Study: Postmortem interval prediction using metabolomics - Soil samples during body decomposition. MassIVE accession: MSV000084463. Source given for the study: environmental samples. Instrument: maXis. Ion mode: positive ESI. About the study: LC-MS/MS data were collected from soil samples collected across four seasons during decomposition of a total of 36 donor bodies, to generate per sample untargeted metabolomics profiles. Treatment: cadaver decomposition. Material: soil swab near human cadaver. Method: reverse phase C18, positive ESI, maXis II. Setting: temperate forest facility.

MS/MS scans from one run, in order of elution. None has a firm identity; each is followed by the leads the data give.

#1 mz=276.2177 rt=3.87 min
111.0838/7, 119.0883/9, 150.1127/6 <C6H16NO3+ loss of C8H14O>, 170.1299/24, 170.1532/100 <C10H20NO+ loss of C4H10O3>, 171.1431/16, 171.1567/14, 172.1588/6, 193.0771/8, 214.1282/7, 230.0762/6, 230.9616/7, 259.1493/7, 276.2211/35
Annotation: Best ion formula, uncertain: C14H30NO4+. This scan alone may not settle the call.
Chance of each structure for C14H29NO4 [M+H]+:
  N-[2-[2-(2-hydroxyethoxy)ethoxy]ethyl]octanamide, CCCCCCCC(=O)NCCOCCOCCO, p=11%
  something else, p=89%

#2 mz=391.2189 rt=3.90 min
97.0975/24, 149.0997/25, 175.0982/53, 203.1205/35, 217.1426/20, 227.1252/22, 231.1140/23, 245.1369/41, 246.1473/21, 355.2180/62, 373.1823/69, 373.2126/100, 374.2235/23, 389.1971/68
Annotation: Neutral losses: H2O to 373.2126.

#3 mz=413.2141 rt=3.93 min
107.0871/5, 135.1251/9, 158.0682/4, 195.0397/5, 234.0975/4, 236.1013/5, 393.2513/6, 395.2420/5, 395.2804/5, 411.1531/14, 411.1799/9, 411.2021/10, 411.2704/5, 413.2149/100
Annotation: Low-mass fragments fit 107.0871 C8H11+.

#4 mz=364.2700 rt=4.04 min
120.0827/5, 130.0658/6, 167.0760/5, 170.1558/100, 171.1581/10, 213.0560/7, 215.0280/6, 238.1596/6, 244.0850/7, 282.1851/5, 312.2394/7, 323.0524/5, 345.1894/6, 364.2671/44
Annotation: Low-mass fragments fit 170.1558 C10H20NO+. Candidate ion formulas, none certain: C18H38NO6+ 0.09.

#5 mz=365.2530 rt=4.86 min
171.1378/100 <C10H19O2+ loss of C8H18O5>, 172.1407/12
Annotation: Best ion formula, uncertain: C18H37O7+. This ion alone may not settle the call.

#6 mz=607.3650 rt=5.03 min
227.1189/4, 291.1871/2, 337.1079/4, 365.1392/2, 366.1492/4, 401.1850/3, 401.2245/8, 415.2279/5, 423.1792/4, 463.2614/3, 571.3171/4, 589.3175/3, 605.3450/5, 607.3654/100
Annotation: Best ion formula, uncertain: C28H56NaO12+. This ion alone may not settle the call.

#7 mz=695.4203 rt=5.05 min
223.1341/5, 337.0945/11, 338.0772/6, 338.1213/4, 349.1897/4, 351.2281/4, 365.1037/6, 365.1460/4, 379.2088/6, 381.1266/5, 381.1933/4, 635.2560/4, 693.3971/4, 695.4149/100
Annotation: Best ion formula, uncertain: C32H64NaO14+. This ion alone may not settle the call.

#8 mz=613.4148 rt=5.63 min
133.0879/4, 199.1683/100 <C12H23O2+>, 200.1713/11, 331.2472/5 <C18H35O5+>, 613.4216/19 <C30H61O12+ precursor>
Annotation: Tentatively CCCCCCCCCC(=O)OCCOCCOCCOCCOCCOCCOCCOCCOCCOCCO (C30H60O12, [M+H]+). Likely class: Fatty Acyls.
Chance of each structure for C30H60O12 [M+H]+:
  CCCCCCCCCC(=O)OCCOCCOCCOCCOCCOCCOCCOCCOCCOCCO, p=69%
  something else, p=31%

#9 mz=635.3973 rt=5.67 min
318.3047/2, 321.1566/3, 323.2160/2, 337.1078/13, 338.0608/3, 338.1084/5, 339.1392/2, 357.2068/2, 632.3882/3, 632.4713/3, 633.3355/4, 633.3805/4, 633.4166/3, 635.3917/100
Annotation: Best ion formula, uncertain: C30H60NaO12+. This ion alone may not settle the call.

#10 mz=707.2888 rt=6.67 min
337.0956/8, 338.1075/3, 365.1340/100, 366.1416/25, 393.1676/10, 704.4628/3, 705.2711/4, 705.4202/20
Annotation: Candidate ion formulas, none certain: C35H47O15+ 0.19.

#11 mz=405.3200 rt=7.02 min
89.0626/3, 163.0738/6 <C10H11O2+>, 197.0172/4, 227.1985/5 <C14H27O2+ loss of C8H18O4>, 254.2498/3, 255.2334/100 <C16H31O2+ loss of C6H14O4>, 256.2373/25, 319.2553/4, 403.2454/8, 405.3200/10 <C22H45O6+ precursor>
Annotation: Tentatively 2-[2-[2-(2-hydroxyethoxy)ethoxy]ethoxy]ethyl tetradecanoate, CCCCCCCCCCCCCC(=O)OCCOCCOCCOCCO or a related isomer (C22H44O6, [M+H]+).
Chance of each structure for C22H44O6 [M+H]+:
  2-[2-[2-(2-hydroxyethoxy)ethoxy]ethoxy]ethyl tetradecanoate, CCCCCCCCCCCCCC(=O)OCCOCCOCCOCCO, p=51%
  something else, p=49%

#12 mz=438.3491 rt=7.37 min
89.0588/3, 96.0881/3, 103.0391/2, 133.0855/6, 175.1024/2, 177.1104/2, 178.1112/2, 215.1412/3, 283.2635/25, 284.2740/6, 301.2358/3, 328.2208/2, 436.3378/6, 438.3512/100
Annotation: Low-mass fragments fit 89.0588 C4H9O2+.

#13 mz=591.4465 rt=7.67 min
133.0865/4, 309.2278/8 <C15H33O6+>, 309.2764/100 <C20H37O2+>, 310.2812/16, 588.4107/13, 589.4069/4, 591.4384/13
Annotation: Ion C32H63O9+, likely [M+H]+ of C32H62O9; structure open. Likely class: Fatty Acyls.
Chance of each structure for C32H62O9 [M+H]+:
  CCCCCCCCC=CCCCCCCCC(=O)OCCOCCOCCOCCOCCOCCOCCO (in silico), p=18%
  something else, p=82%

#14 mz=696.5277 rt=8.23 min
171.1390/100 <C10H19O2+>, 172.1463/11, 199.1684/8 <C12H23O2+>, 227.2008/99 <C14H27O2+>, 228.2058/23, 255.2357/5, 283.2671/4, 311.2918/4 <C20H39O2+>, 635.4860/7, 636.4771/3, 696.5217/57 <C36H74NO11+ precursor>
Annotation: Tentatively CCCCCCCCCCCC(=O)OCCOCCOCCOCCOCCOCCOCCOCCOC(=O)CCCCCCC or a related isomer (C36H70O11, [M+NH4]+).
Chance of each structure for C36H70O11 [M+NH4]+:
  CCCCCCCCCCCC(=O)OCCOCCOCCOCCOCCOCCOCCOCCOC(=O)CCCCCCC, p=53%
  CCCCCCCCCCCC(=O)OCCOCCOCCOCCOCCOCCOCCOCCOC(=O)C(CC)CCCC, p=13%
  something else, p=34%

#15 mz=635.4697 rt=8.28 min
143.1062/4, 171.0797/6 <C12H11O+>, 171.1376/93 <C10H19O2+>, 172.0937/4, 172.1426/7, 199.1768/9, 227.2005/100 <C14H27O2+>, 228.2003/22, 237.0840/4, 283.2657/5 <C18H35O2+>, 311.2965/4 <C20H39O2+>, 463.2543/4, 633.3829/4, 633.4238/5
Annotation: Tentatively CCCCCCCCCCCC(=O)OCCOCCOCCOCCOCCOCCOCCOC(=O)CCCCCCC or a related isomer (C34H66O10, [M+H]+).
Chance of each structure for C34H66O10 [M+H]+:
  CCCCCCCCCCCC(=O)OCCOCCOCCOCCOCCOCCOCCOC(=O)CCCCCCC, p=65%
  something else, p=35%

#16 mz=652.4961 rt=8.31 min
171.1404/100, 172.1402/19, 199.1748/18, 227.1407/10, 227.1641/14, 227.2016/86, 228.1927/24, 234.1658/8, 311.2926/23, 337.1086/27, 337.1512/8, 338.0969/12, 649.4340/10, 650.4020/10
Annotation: Ion formula C34H70NO10+; adduct and structure open. This scan alone may not settle the call.

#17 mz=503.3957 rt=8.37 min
171.1385/100 <C10H19O2+>, 172.1446/13, 199.1702/7 <C12H23O2+>, 226.2141/3, 227.2009/88 <C14H27O2+>, 228.2025/13, 229.2093/5
Annotation: Tentatively CCCCCCCCCCCC(=O)OCCOCCOCCOCCOC(=O)CCCCCCC or a related isomer (C28H54O7, [M+H]+).
Chance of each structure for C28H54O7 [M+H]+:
  CCCCCCCCCCCC(=O)OCCOCCOCCOCCOC(=O)CCCCCCC, p=66%
  something else, p=34%

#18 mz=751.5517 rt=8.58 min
171.1367/85 <C10H19O2+>, 172.1394/7, 199.1691/40 <C12H23O2+>, 200.1736/4, 227.1997/37 <C14H27O2+>, 228.2032/7, 255.2304/100 <C16H31O2+>, 256.2349/15, 303.2177/3, 751.5515/3 <C40H79O12+ precursor>
Annotation: Best ion formula, uncertain: C40H79O12+.
Chance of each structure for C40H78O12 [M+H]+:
  CCCCCCCCCCCCCC(=O)OCCOCCOCCOCCOCCOCCOCCOCCOCCOC(=O)CCCCCCC (in silico), p=23%
  something else, p=77%

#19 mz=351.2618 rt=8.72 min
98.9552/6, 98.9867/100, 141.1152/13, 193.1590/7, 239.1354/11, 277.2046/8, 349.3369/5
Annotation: Best ion formula, uncertain: C18H40O4P+. This scan alone may not settle the call. Some main peaks are unassigned, so the spectrum may be mixed.

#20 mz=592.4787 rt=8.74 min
115.1134/7 <C7H15O+>, 117.0917/12 <C6H13O2+>, 171.1384/80 <C10H19O2+>, 173.1573/8, 175.1341/8 <C9H19O3+>, 199.1391/8, 199.1695/59 <C12H23O2+>, 200.1708/6, 227.2013/77 <C14H27O2+>, 228.2069/7, 233.1811/6, 255.2306/77 <C16H31O2+>, 256.2353/22, 592.4754/100 <C32H66NO8+ precursor>
Annotation: Ion C32H66NO8+, likely [M+NH4]+ of C32H62O8; structure open. This scan alone may not settle the call.
Chance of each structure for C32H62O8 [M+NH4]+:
  CCCCCCCCCCCCCC(=O)OCCOCCOCCOCCOCCOC(=O)CCCCCCC (in silico), p=16%
  CCCCCCCCCCCC(=O)OCCOCCOCCOCCOCCOC(=O)CCCCCCCCC, p=3%
  something else, p=81%

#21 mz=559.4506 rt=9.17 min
171.1376/12 <C10H19O2+>, 199.1690/8 <C12H23O2+>, 227.2002/100 <C14H27O2+>, 228.2032/13, 255.2348/7 <C16H31O2+>, 283.2634/7 <C18H35O2+>
Annotation: Best ion formula, uncertain: C32H63O7+.
Chance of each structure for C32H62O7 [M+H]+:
  CCCCCCCCCCCC(=O)OCCOCCOCCOCCOC(=O)CCCCCCCCCCC, p=43%
  something else, p=57%

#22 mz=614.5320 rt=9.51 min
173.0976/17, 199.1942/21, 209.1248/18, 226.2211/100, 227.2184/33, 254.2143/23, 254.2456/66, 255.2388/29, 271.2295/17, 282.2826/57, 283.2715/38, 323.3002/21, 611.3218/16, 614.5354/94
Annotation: Best ion formula, uncertain: C36H72NO6+. Some main peaks are unassigned, so the spectrum may be mixed.

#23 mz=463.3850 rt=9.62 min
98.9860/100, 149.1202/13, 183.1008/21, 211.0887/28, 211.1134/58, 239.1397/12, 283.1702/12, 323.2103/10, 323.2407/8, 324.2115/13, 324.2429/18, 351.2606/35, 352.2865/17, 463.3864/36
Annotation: Best ion formula, uncertain: C26H56O4P+. This scan alone may not settle the call.
